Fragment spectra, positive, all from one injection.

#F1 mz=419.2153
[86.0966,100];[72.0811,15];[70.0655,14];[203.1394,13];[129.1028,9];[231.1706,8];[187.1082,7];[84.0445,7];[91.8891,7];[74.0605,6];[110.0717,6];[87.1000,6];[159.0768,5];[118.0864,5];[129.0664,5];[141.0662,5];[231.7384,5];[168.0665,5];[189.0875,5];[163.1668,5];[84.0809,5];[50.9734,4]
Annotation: Low-mass fragments fit 159.0768 C6H11N2O3+, 129.1028 C6H13N2O+, 129.0664 C5H9N2O2+, 118.0864 C5H12NO2+, 110.0717 C5H8N3+, 86.0966 C5H12N+, 84.0445 C4H6NO+, 74.0605 C3H8NO+, 72.0811 C4H10N+, 70.0655 C4H8N+. Possible markers: 86.0966 (leucine or isoleucine immonium). Formula: undetermined. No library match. tR 43 s.

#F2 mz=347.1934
[189.0876,100] (C7H13N2O4+);[217.0822,63] (C8H13N2O5+);[86.0966,62] (C5H12N+);[171.0766,42] (C7H11N2O3+);[126.0554,40] (C6H8NO2+);[132.1024,34] (C6H14NO2+);[216.0985,34] (C8H14N3O4+);[154.0503,32] (C7H8NO3+);[60.0449,30] (C2H6NO+);[188.1040,28] (C7H14N3O3+);[74.0604,23] (C3H8NO+);[84.0810,23] (C5H10N+);[87.0555,19] (C3H7N2O+);[197.1293,17] (C10H17N2O2+);[329.1829,17] (C14H25N4O5+);[143.0821,16] (C6H11N2O2+);[118.0866,14] (C5H12NO2+);[129.0666,14] (C5H9N2O2+);[144.0660,14] (C6H10NO3+);[243.1344,14] (C11H19N2O4+);[250.8812,12];[72.0812,12] (C4H10N+)
Annotation: Likely formula C14H26N4O6 ([M+H]+, ion C14H27N4O6+). Confidence 0.82. tR 48 s.

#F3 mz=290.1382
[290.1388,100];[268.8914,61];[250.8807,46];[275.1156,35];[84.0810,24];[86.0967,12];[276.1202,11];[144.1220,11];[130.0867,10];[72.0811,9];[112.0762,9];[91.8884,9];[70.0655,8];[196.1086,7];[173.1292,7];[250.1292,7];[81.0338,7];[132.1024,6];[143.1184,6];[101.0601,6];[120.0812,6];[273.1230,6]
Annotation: Low-mass fragments fit 173.1292 C8H17N2O2+, 143.1184 C7H15N2O+, 132.1024 C6H14NO2+, 130.0867 C6H12NO2+, 120.0812 C8H10N+, 112.0762 C6H10NO+, 101.0601 C5H9O2+, 86.0967 C5H12N+, 84.0810 C5H10N+, 81.0338 C5H5O+, 72.0811 C4H10N+, 70.0655 C4H8N+. Possible markers: 86.0967 (leucine or isoleucine immonium), 84.0810 (lysine or pipecolate immonium). Formula: undetermined. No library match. tR 58 s.

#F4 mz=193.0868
[149.0600,100] (C9H9O2+);[193.0866,80] (C11H13O3+ precursor);[123.0444,79] (C7H7O2+);[166.1229,60];[138.1282,55];[165.0913,50] (C10H13O2+);[124.1125,30];[97.1014,26];[98.0602,25];[152.1073,25];[55.0548,19] (C4H7+);[133.1016,16];[135.0445,15] (C8H7O2+);[150.0635,12];[126.1281,12];[121.1014,11] (C9H13+);[69.0703,11] (C5H9+);[175.0758,10] (C11H11O2+);[72.0811,9];[107.0857,8] (C8H11+);[170.9143,8];[86.0966,8]
Annotation: Ion formula probably C11H13O3+. A better scan would help confirm this. Confidence 0.76. tR 165 s.

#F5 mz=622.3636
[70.0655,100] (C4H8N+);[263.1395,84] (C14H19N2O3+);[86.0966,25] (C5H12N+);[219.1495,22] (C13H19N2O+);[120.0810,21] (C8H10N+);[180.1023,21] (C10H14NO2+);[247.1450,18] (C14H19N2O2+);[72.0811,14] (C4H10N+);[299.1390,13] (C17H19N2O3+);[264.1435,10];[466.2340,10] (C26H32N3O5+);[126.0916,9] (C7H12NO+);[373.1766,7] (C20H25N2O5+);[301.1559,5] (C17H21N2O3+);[196.0978,5] (C10H14NO3+);[164.0710,5] (C9H10NO2+);[166.0869,5] (C9H12NO2+);[274.1004,5];[534.5723,4];[293.8051,4];[168.1023,4] (C9H14NO2+);[437.0743,4]
Annotation: Ion formula probably C34H48N5O6+. Confidence 0.65. tR 213 s.

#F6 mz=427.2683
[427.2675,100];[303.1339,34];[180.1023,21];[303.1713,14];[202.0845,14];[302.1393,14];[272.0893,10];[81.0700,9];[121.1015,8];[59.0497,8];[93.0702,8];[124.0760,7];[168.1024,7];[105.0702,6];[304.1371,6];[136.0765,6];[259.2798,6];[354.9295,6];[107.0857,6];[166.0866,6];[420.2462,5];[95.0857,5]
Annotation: Low-mass fragments fit 136.0765 C8H10NO+, 124.0760 C7H10NO+, 121.1015 C9H13+, 107.0857 C8H11+, 105.0702 C8H9+, 95.0857 C7H11+, 93.0702 C7H9+, 81.0700 C6H9+, 59.0497 C3H7O+. Possible markers: 136.0765 (tyrosine immonium). Formula: undetermined. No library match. tR 222 s.

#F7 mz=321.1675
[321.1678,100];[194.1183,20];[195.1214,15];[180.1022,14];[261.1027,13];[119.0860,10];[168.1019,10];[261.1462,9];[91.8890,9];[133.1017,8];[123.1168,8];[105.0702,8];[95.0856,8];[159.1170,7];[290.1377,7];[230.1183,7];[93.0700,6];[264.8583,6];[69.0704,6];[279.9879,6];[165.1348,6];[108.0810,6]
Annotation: Losses from the precursor: C2H4O2 to 261.1462. Low-mass fragments fit 159.1170 C12H15+, 133.1017 C10H13+, 123.1168 C9H15+, 119.0860 C9H11+, 108.0810 C7H10N+, 105.0702 C8H9+, 95.0856 C7H11+, 93.0700 C7H9+, 69.0704 C5H9+. Formula: undetermined. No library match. tR 222 s.

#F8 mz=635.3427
[331.1631,100];[180.1023,56] (C10H14NO2+);[202.0844,42] (C10H13NNaO2+);[332.1664,24];[206.0793,23] (C9H13NNaO3+);[303.1702,16] (C17H23N2O3+);[148.0734,16] (C7H11NNaO+);[327.1689,15] (C17H24N2NaO3+);[347.1609,14] (C18H23N2O5+);[204.0635,14] (C9H11NNaO3+);[156.0772,7] (C6H10N3O2+);[293.1868,6] (C16H25N2O3+);[205.0672,5];[91.8885,5];[301.1539,5] (C15H22N2NaO3+);[291.1485,4] (C17H20N2NaO+);[168.1025,4] (C9H14NO2+)
Annotation: Ion formula probably C33H48N4NaO7+. Confidence 0.72. tR 224 s.

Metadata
Species: Homo sapiens
Instrument: Q Exactive
Study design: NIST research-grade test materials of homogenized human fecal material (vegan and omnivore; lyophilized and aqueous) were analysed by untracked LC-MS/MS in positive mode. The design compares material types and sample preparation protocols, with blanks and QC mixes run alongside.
Sample: treatment: omnivore diet; material: feces; extract: methanol-water (1:1); method: Q Exactive, C18 reverse phase, positive mode; material form: aqueous
Project: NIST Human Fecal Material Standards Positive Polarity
